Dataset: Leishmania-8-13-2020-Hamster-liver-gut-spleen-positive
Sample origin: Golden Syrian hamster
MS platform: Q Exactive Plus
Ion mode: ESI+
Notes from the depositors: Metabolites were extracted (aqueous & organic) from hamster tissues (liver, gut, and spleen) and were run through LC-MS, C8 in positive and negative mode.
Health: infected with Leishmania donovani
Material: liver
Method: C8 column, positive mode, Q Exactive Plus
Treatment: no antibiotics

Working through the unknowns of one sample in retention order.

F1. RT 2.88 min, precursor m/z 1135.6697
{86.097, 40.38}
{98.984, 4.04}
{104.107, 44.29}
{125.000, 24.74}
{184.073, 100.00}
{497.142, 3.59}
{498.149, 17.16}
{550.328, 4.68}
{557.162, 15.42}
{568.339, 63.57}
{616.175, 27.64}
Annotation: Ion formula probably C60H101N2O14P2+. Class: Glycerophospholipids.

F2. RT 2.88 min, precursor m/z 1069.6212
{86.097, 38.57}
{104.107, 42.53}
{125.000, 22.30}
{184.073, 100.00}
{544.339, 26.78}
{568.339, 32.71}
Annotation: Small ions: 104.107 C5H14NO+, 86.097 C5H12N+. Possible markers: 104.107 (choline).

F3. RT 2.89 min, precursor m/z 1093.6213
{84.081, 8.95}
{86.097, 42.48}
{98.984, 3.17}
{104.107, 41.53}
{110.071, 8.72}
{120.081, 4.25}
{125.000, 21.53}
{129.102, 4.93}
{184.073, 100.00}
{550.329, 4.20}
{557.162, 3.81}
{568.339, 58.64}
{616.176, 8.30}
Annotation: Small ions: 110.071 C5H8N3+, 104.107 C5H14NO+, 86.097 C5H12N+, 84.081 C5H10N+. Possible markers: 104.107 (choline).

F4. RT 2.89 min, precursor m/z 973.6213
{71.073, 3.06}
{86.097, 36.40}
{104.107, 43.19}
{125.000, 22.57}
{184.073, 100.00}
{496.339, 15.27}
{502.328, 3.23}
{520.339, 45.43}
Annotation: Small ions: 104.107 C5H14NO+, 86.097 C5H12N+. Possible markers: 104.107 (choline).

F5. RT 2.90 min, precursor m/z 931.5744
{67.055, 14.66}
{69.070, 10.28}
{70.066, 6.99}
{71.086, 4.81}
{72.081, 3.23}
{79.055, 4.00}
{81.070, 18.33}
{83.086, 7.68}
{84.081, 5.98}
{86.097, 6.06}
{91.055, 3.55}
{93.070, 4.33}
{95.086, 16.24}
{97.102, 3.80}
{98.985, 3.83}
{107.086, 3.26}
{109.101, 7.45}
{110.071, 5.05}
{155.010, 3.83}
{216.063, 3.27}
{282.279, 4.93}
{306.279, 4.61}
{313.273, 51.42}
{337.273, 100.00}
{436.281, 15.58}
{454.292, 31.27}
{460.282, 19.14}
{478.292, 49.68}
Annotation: A weak lead: LPE 17:1, C22H44NO7P, [2M+H]+. Another ion of the same compound would help confirm this.

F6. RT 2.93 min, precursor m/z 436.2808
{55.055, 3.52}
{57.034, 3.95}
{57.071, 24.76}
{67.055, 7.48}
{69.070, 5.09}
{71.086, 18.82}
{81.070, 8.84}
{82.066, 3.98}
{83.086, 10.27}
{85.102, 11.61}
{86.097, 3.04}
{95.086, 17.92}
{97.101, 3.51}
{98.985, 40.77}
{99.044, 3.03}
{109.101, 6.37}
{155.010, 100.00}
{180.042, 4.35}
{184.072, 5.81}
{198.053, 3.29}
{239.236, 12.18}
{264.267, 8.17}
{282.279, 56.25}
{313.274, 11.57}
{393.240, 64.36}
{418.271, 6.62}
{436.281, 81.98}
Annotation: Likely the lipid LPE 16:0 (C21H44NO7P, [M+H-H2O]+).

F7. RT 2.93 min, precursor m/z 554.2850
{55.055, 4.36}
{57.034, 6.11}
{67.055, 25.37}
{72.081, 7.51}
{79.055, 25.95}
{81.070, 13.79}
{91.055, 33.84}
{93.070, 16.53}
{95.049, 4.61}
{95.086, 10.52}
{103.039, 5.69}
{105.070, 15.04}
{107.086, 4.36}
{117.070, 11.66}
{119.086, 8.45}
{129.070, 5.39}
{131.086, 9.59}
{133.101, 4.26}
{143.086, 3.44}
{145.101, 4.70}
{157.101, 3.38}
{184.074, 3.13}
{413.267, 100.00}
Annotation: Precursor loses C2H8NO4P to 413.267. Small ions: 117.070 C9H9+, 105.070 C8H9+, 95.086 C7H11+, 93.070 C7H9+, 91.055 C7H7+, 81.070 C6H9+, 79.055 C6H7+, 67.055 C5H7+. Possible markers: 91.055 (benzyl or tropylium). Ranked ion formulas (unconfirmed): C28H45NO8P+ (100% of fragment height); C30H40N3O7+ (100% of fragment height). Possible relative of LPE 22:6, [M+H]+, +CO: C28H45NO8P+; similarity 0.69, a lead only.

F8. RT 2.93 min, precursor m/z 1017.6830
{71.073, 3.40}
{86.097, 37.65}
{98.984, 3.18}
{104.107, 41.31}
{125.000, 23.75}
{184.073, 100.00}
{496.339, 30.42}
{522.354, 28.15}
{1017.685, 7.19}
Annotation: Small ions: 104.107 C5H14NO+, 86.097 C5H12N+. Possible markers: 104.107 (choline).

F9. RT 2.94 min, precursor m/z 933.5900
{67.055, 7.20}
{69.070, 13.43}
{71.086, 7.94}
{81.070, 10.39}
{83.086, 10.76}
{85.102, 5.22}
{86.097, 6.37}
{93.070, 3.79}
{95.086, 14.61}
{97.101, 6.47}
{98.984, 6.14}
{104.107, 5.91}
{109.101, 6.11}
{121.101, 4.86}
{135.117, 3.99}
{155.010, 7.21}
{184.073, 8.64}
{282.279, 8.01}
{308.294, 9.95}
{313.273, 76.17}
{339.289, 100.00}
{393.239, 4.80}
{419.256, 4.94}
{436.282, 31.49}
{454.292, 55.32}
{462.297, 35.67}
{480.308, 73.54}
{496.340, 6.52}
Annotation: Small ions: 97.101 C7H13+, 95.086 C7H11+, 86.097 C5H12N+, 83.086 C6H11+, 81.070 C6H9+, 71.086 C5H11+, 69.070 C5H9+, 67.055 C5H7+.

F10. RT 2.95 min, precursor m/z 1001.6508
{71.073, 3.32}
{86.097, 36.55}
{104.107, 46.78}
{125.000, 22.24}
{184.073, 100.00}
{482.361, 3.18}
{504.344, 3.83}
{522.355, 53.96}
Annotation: Small ions: 104.107 C5H14NO+, 86.097 C5H12N+. Possible markers: 104.107 (choline).

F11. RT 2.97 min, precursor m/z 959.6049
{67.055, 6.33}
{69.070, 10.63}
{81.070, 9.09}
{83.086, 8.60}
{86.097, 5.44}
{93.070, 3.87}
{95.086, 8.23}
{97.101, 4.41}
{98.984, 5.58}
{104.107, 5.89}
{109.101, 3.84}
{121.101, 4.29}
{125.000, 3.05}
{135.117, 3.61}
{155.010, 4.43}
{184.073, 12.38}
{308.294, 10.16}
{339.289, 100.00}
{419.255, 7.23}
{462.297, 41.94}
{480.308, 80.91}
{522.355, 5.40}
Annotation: Ion formula probably C46H93N2O14P2+. Class: Glycerophospholipids.

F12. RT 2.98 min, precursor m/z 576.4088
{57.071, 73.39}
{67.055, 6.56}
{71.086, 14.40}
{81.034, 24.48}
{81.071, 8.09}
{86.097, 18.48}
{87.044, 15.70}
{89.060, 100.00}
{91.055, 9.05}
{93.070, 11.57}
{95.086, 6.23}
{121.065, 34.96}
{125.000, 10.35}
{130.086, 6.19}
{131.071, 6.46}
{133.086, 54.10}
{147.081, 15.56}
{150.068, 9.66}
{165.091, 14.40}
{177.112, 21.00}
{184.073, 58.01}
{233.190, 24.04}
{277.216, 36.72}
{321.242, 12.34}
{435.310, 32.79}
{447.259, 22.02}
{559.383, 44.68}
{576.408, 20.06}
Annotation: Precursor loses NH3 to 559.383. Small ions: 93.070 C7H9+, 91.055 C7H7+, 89.060 C4H9O2+, 87.044 C4H7O2+, 86.097 C5H12N+, 81.034 C5H5O+, 71.086 C5H11+, 57.071 C4H9+. Possible markers: 89.060 (polyethylene glycol unit).

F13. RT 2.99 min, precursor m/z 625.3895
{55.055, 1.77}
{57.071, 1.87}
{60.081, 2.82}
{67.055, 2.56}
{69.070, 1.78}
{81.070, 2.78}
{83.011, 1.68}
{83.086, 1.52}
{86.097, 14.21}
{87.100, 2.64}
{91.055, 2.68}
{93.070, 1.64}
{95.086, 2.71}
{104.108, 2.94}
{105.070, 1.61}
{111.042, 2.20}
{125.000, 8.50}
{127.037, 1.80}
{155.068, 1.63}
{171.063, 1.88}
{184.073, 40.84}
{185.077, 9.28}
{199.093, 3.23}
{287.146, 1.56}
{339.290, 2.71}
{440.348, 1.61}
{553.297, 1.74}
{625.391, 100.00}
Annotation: Small ions: 104.108 C5H14NO+, 95.086 C7H11+, 91.055 C7H7+, 86.097 C5H12N+, 81.070 C6H9+, 67.055 C5H7+, 60.081 C3H10N+.

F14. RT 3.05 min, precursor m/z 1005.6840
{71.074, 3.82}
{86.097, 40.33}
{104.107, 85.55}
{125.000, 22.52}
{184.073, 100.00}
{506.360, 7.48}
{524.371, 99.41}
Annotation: Small ions: 104.107 C5H14NO+, 86.097 C5H12N+. Possible markers: 104.107 (choline).

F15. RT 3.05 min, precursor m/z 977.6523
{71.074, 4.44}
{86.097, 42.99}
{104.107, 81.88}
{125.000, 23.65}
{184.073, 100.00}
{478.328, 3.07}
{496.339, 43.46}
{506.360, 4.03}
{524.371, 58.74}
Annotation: Small ions: 104.107 C5H14NO+, 86.097 C5H12N+. Possible markers: 104.107 (choline).

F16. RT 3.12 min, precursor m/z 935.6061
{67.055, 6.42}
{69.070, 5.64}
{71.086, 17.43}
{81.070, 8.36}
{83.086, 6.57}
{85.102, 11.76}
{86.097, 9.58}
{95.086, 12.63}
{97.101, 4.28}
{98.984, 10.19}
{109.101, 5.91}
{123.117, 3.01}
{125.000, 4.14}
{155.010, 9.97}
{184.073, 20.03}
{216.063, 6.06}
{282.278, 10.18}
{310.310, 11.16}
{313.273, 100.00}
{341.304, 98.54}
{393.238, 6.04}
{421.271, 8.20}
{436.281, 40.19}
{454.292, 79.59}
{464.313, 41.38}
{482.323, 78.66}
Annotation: A weak lead: LPE 17:0, C22H46NO7P, [2M+H]+. Another ion of the same compound would help confirm this.

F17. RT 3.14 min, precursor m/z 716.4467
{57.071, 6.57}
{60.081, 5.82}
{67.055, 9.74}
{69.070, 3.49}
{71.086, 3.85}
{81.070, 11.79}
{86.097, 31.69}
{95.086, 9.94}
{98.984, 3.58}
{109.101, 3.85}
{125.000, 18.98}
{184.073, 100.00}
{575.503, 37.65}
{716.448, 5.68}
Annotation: Ion formula probably C35H68NNaO10P+. Another ion of the same compound would help confirm this.

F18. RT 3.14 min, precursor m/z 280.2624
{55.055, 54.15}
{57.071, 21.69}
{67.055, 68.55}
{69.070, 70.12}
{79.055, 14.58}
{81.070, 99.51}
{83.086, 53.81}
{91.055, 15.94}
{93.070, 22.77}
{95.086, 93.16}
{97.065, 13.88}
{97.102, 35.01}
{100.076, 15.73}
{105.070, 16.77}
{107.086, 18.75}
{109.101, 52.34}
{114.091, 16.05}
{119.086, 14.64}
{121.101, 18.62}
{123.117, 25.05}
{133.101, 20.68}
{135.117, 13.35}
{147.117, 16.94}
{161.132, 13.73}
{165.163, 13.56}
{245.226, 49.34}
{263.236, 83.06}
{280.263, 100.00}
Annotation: Precursor loses NH3 to 263.236, H2O + NH3 to 245.226. A weak lead: FA 18:2 amide, C18H33NO, [M+H]+.

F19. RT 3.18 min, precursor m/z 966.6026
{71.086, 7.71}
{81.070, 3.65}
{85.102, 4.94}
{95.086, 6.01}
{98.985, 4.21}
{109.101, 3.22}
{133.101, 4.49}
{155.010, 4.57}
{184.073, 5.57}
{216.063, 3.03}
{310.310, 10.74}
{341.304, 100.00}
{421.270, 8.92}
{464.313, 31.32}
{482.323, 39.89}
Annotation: Small ions: 95.086 C7H11+, 71.086 C5H11+.
